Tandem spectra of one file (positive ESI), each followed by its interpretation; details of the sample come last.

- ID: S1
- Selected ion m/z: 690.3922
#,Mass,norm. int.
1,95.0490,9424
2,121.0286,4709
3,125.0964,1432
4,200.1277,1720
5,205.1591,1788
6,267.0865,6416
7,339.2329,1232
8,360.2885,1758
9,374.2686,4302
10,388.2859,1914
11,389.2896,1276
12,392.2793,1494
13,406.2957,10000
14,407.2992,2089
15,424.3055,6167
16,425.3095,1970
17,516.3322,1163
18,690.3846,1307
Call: Ion C37H56NO11+, likely [M+H]+ of C37H55NO11; structure open. Eluted at 25.4 min.
Peak formulas, by exact mass: 95.0490: C6H7O+ | 121.0286: C7H5O2+ | 125.0964: C8H13O+ | 200.1277: C10H18NO3+ | 205.1591: C14H21O+ | 267.0865: C13H15O6+ | 339.2329: C23H31O2+ | 360.2885: C23H38NO2+ | 374.2686: C23H36NO3+ | 388.2859: C24H38NO3+ | 389.2896: C21H41O6+ | 392.2793: C23H38NO4+ | 406.2957: C24H40NO4+ | 424.3055: C24H42NO5+ | 516.3322: C30H46NO6+ (loss of C7H10O5) | 690.3846: C37H56NO11+ (precursor)

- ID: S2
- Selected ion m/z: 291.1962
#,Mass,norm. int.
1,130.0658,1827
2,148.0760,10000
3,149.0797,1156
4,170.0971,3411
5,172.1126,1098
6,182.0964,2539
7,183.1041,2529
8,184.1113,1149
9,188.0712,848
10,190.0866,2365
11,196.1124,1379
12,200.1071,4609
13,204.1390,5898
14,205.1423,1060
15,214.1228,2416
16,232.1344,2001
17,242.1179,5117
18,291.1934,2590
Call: Best ion formula, uncertain: C18H27O3+. The call may need more than this one scan. Much of the strong signal is not assigned to this ion. Eluted at 25.5 min.

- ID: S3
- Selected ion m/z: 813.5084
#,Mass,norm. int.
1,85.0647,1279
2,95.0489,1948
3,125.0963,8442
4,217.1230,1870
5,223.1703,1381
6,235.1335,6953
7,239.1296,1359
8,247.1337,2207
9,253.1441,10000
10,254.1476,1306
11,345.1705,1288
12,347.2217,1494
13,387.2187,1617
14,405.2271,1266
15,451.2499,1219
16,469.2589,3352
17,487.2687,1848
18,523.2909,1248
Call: Ion C43H73O14+, likely [M+H]+ of C43H72O14; structure open. Eluted at 25.4 min.
Peak formulas, by exact mass: 85.0647: C5H9O+ | 95.0489: C6H7O+ | 125.0963: C8H13O+ | 217.1230: C14H17O2+ | 223.1703: C14H23O2+ | 235.1335: C14H19O3+ | 239.1296: C13H19O4+ | 247.1337: C15H19O3+ | 253.1441: C14H21O4+ | 345.1705: C20H25O5+ | 347.2217: C21H31O4+ | 387.2187: C23H31O5+ | 405.2271: C23H33O6+ | 523.2909: C28H43O9+

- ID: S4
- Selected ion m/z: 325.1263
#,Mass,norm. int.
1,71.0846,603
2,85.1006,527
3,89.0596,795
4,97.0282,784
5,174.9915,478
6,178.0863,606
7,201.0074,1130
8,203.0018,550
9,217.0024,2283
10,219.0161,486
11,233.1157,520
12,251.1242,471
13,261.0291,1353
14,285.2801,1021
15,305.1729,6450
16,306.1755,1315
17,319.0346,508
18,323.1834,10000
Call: Small ions: 89.0596 C4H9O2+, 85.1006 C6H13+, 71.0846 C5H11+. Eluted at 25.6 min.

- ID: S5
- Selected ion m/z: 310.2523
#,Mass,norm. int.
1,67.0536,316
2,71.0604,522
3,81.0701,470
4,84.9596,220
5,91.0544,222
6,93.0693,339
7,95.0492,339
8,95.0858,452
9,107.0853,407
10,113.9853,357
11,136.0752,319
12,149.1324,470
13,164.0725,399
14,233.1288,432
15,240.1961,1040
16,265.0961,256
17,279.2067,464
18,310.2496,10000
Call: Tentative formulas, best first: C17H32N3O2+, score 0.17. Precursor loses CH5N to 279.2067. Small ions: 149.1324 C11H17+, 107.0853 C8H11+, 95.0858 C7H11+, 91.0544 C7H7+, 81.0701 C6H9+, 71.0604 C3H7N2+. Eluted at 25.2 min.

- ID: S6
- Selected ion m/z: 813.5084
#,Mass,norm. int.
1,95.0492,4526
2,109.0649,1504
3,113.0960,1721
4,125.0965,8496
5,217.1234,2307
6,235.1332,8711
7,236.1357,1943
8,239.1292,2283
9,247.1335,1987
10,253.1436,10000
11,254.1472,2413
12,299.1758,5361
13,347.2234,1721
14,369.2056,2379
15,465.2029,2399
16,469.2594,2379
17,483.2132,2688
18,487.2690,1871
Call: Ion C43H73O14+, likely [M+H]+ of C43H72O14; structure open. Eluted at 25.3 min.
Peak formulas, by exact mass: 95.0492: C6H7O+ | 109.0649: C7H9O+ | 113.0960: C7H13O+ | 125.0965: C8H13O+ | 217.1234: C14H17O2+ | 235.1332: C14H19O3+ | 239.1292: C13H19O4+ | 247.1335: C15H19O3+ | 253.1436: C14H21O4+ | 347.2234: C21H31O4+ | 369.2056: C23H29O4+

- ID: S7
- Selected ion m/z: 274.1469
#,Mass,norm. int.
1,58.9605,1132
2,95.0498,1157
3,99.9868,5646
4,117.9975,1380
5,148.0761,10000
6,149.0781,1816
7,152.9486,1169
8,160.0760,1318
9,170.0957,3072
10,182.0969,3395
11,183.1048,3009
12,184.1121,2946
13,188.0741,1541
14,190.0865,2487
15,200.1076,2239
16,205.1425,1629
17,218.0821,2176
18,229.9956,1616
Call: Ion C16H20NO3+, likely [M+H]+ of C16H19NO3; structure open. Eluted at 25.5 min.
Ranked candidates: beta-ERYTHROIDINE, COC1C=CC2=CCN3CCC4=C(CC(=O)OC4)C23C1 as [M+H]+ (0.11) | Lunacrine, COc1cccc2c(=O)c3c(n(C)c12)OC(C(C)C)C3 as [M+H]+ (0.06) | Obscurolide A4, COCc1ccc(NC2CC(=O)OC2C=CC(C)O)cc1 as [M+H-H2O]+ (0.04) | none of these (0.79)
Peak formulas, by exact mass: 95.0498: C6H7O+ (loss of C10H13NO2) | 148.0761: C9H10NO+ (loss of C7H10O2) | 160.0760: C10H10NO+ (loss of C6H10O2) | 170.0957: C12H12N+ (loss of C4H8O3) | 182.0969: C13H12N+ (loss of C3H8O3) | 183.1048: C13H13N+• | 184.1121: C13H14N+ (loss of C3H6O3) | 190.0865: C11H12NO2+ (loss of C5H8O) | 200.1076: C13H14NO+ (loss of C3H6O2) | 218.0821: C12H12NO3+ (loss of C4H8)

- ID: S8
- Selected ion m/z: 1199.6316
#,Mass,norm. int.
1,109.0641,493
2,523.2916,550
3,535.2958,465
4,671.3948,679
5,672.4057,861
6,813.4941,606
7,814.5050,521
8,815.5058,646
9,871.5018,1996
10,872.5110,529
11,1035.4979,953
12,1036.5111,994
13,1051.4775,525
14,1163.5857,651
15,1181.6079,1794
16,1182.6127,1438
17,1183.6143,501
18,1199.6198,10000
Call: Precursor loses H2O to 1181.6079. Eluted at 25.4 min.

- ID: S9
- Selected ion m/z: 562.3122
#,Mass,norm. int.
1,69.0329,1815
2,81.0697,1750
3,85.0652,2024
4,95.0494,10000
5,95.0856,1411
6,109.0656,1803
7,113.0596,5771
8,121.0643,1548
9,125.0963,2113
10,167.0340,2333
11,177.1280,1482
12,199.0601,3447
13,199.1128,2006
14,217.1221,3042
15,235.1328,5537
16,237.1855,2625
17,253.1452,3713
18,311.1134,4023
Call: Tentative formulas, best first: C27H48NO9S+, score 0.09. Small ions: 109.0656 C7H9O+, 95.0856 C7H11+, 81.0697 C6H9+. Eluted at 25.0 min.

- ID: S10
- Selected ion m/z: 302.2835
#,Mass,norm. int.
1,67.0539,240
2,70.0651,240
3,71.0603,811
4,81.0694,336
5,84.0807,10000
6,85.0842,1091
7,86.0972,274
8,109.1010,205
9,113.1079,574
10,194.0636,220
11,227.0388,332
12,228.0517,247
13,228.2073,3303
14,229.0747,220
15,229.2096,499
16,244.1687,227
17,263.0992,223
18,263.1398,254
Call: Tentative formulas, best first: C16H36N3O2+, score 0.09. Small ions: 84.0807 C5H10N+, 71.0603 C3H7N2+. Eluted at 25.4 min.

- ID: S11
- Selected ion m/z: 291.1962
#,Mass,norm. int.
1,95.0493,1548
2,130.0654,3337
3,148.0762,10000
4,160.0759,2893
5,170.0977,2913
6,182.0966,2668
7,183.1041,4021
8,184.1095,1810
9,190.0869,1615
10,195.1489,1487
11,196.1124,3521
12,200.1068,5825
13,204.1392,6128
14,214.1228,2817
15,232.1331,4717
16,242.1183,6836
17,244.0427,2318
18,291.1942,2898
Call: Unassigned. Eluted at 25.4 min.

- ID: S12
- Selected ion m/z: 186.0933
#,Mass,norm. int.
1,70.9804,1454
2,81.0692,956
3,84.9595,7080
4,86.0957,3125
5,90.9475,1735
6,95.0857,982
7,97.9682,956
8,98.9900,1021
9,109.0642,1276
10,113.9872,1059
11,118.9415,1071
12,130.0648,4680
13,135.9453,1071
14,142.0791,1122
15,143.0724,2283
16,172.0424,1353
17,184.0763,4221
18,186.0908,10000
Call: Small ions: 95.0857 C7H11+, 86.0957 C5H12N+. Eluted at 25.1 min.

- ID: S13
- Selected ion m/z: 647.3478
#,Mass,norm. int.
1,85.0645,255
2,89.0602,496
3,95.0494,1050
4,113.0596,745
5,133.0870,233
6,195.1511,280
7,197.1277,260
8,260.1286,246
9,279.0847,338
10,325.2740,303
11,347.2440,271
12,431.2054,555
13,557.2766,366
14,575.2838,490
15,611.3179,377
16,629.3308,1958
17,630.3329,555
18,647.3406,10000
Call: Precursor loses H2O to 629.3308, 2 H2O to 611.3179. Small ions: 89.0602 C4H9O2+. Eluted at 25.0 min.

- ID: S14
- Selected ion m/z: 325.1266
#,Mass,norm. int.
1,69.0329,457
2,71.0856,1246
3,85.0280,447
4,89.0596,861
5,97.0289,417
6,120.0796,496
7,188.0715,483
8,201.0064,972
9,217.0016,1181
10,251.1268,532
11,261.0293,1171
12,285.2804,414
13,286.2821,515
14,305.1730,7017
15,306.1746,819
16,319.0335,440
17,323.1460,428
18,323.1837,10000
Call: Small ions: 89.0596 C4H9O2+, 71.0856 C5H11+. Eluted at 25.6 min.

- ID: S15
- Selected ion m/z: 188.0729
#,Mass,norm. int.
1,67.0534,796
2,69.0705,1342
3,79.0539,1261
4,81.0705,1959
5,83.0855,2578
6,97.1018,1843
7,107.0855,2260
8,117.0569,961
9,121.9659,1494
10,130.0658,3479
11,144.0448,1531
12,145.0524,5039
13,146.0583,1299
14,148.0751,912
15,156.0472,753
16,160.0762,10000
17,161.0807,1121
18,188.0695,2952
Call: Best ion formula, uncertain: C11H10NO2+. Eluted at 25.3 min.
Peak formulas, by exact mass: 67.0534: C5H7+ (loss of C6H3NO2) | 79.0539: C6H7+ (loss of C5H3NO2) | 130.0658: C9H8N+ (loss of C2H2O2) | 144.0448: C9H6NO+ (loss of C2H4O) | 145.0524: C9H7NO+• | 160.0762: C10H10NO+ (loss of CO) | 188.0695: C11H10NO2+ (precursor)

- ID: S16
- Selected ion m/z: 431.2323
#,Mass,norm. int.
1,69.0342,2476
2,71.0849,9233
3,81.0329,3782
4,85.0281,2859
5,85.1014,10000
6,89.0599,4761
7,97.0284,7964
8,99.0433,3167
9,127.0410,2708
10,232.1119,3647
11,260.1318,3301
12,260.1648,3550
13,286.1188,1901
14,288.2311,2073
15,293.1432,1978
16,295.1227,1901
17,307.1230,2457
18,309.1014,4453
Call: Small ions: 89.0599 C4H9O2+, 85.1014 C6H13+, 85.0281 C4H5O2+, 71.0849 C5H11+, 69.0342 C4H5O+. Eluted at 25.6 min.

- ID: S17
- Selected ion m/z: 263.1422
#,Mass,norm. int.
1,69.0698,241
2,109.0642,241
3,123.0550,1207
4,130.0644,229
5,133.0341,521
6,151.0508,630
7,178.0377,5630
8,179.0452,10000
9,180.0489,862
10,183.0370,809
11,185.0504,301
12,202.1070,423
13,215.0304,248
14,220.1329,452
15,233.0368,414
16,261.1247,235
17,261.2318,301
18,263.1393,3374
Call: Likely metal adduct ion. Eluted at 25.3 min.

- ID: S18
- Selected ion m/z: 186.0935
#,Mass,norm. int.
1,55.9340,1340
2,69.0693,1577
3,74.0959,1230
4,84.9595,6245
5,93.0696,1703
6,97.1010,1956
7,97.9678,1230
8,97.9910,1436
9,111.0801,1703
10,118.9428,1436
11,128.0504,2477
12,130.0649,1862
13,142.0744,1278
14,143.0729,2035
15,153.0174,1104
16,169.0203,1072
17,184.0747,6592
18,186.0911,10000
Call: Small ions: 128.0504 C9H6N+, 97.1010 C7H13+, 93.0696 C7H9+, 74.0959 C4H12N+, 69.0693 C5H9+. Eluted at 25.1 min.

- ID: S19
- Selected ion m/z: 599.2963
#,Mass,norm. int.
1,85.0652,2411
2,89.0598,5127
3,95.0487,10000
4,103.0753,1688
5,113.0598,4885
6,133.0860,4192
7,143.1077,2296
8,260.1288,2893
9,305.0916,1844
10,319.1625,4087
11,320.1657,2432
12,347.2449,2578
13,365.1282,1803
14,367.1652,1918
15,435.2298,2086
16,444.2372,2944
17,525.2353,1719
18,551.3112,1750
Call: Small ions: 143.1077 C8H15O2+, 89.0598 C4H9O2+. Eluted at 25.0 min.

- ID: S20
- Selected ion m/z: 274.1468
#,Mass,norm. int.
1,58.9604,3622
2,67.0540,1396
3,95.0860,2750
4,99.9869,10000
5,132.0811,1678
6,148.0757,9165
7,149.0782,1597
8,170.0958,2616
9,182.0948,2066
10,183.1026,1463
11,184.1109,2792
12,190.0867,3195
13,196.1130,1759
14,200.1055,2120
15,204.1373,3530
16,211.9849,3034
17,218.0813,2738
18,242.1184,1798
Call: Ion C16H20NO3+, likely [M+H]+ of C16H19NO3; structure open. Eluted at 25.5 min.
Ranked candidates for C16H19NO3 [M+H]+: Prodolic acid, CCCC1(CC(=O)O)OCCc2c1[nH]c1ccccc21 (0.21) | beta-ERYTHROIDINE, COC1C=CC2=CCN3CCC4=C(CC(=O)OC4)C23C1 (0.11) | COC(=O)CCc1ccc2c(c1)NC(=O)C1CCCC21 (0.04) | none of these (0.64)
Peak formulas, by exact mass: 67.0540: C5H7+ | 95.0860: C7H11+ (loss of C9H9NO3) | 132.0811: C9H10N+ (loss of C7H10O3) | 148.0757: C9H10NO+ (loss of C7H10O2) | 170.0958: C12H12N+ (loss of C4H8O3) | 182.0948: C10H14O3+• | 183.1026: C10H15O3+ (loss of C6H5N) | 184.1109: C13H14N+ (loss of C3H6O3) | 190.0867: C11H12NO2+ (loss of C5H8O) | 196.1130: C14H14N+ (loss of C2H6O3) | 204.1373: C13H18NO+ (loss of C3H2O2) | 218.0813: C12H12NO3+ (loss of C4H8) | 242.1184: C15H16NO2+ (loss of CH4O)

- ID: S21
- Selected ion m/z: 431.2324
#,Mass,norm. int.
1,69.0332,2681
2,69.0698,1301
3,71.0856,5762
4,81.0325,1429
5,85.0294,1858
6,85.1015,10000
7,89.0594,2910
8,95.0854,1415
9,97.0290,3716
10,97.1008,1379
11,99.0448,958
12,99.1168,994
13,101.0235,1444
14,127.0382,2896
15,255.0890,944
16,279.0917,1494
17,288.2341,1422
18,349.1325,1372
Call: Best ion formula, uncertain: C21H35O9+. Eluted at 25.6 min.
Peak formulas, by exact mass: 69.0332: C4H5O+ | 69.0698: C5H9+ | 71.0856: C5H11+ | 81.0325: C5H5O+ | 85.0294: C4H5O2+ | 85.1015: C6H13+ | 89.0594: C4H9O2+ | 95.0854: C7H11+ | 97.0290: C5H5O2+ | 97.1008: C7H13+ | 99.0448: C5H7O2+ | 99.1168: C7H15+ | 101.0235: C4H5O3+ | 127.0382: C6H7O3+

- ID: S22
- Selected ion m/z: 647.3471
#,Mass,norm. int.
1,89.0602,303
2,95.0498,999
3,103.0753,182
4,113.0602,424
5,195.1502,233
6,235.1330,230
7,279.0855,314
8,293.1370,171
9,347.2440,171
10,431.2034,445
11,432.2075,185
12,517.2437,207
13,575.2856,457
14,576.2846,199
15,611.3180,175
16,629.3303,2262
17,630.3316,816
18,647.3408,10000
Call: Precursor loses H2O to 629.3303. Small ions: 95.0498 C6H7O+, 89.0602 C4H9O2+. Eluted at 25.1 min.

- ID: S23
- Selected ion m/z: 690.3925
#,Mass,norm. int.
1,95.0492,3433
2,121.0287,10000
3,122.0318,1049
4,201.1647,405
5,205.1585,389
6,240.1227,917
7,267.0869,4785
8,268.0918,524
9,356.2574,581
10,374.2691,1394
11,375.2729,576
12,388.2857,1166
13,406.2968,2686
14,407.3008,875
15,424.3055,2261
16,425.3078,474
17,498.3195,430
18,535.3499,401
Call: Ion C37H56NO11+, likely [M+H]+ of C37H55NO11; structure open. Eluted at 25.0 min.
Peak formulas, by exact mass: 95.0492: C6H7O+ | 121.0287: C7H5O2+ | 201.1647: C15H21+ | 240.1227: C12H18NO4+ | 267.0869: C13H15O6+ | 356.2574: C23H34NO2+ | 374.2691: C23H36NO3+ | 388.2857: C24H38NO3+ | 406.2968: C24H40NO4+ | 424.3055: C24H42NO5+ | 498.3195: C30H44NO5+ (loss of C7H12O6) | 535.3499: C27H51O10+ (loss of C10H5NO)

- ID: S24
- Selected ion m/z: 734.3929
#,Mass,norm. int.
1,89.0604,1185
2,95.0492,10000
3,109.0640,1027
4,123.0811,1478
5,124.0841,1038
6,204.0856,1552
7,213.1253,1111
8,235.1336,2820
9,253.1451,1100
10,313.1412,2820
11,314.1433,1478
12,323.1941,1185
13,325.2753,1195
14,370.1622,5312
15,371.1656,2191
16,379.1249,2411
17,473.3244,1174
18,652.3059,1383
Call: Small ions: 123.0811 C8H11O+, 89.0604 C4H9O2+. Eluted at 25.2 min.

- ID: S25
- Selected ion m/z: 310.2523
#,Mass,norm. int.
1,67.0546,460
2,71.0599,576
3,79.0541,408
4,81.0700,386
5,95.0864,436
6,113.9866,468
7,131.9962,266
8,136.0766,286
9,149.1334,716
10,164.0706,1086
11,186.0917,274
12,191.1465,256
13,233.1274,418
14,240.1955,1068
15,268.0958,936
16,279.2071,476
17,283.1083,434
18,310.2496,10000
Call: Precursor loses CH5N to 279.2071. Small ions: 149.1334 C11H17+, 95.0864 C7H11+, 81.0700 C6H9+, 79.0541 C6H7+, 71.0599 C3H7N2+, 67.0546 C5H7+. Eluted at 25.1 min.

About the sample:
Species: Nocardia
Mass spectrometer: maXis
Preparation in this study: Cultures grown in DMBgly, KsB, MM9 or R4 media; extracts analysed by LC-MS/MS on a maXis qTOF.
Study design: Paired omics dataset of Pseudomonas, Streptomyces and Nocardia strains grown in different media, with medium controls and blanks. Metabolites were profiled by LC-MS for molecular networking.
Strain: IFM0406
Medium: MM9
Data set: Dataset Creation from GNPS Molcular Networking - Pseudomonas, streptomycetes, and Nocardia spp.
Keywords: paired omics, Pseudomonas, Nocardia, Streptomycetes
Accession: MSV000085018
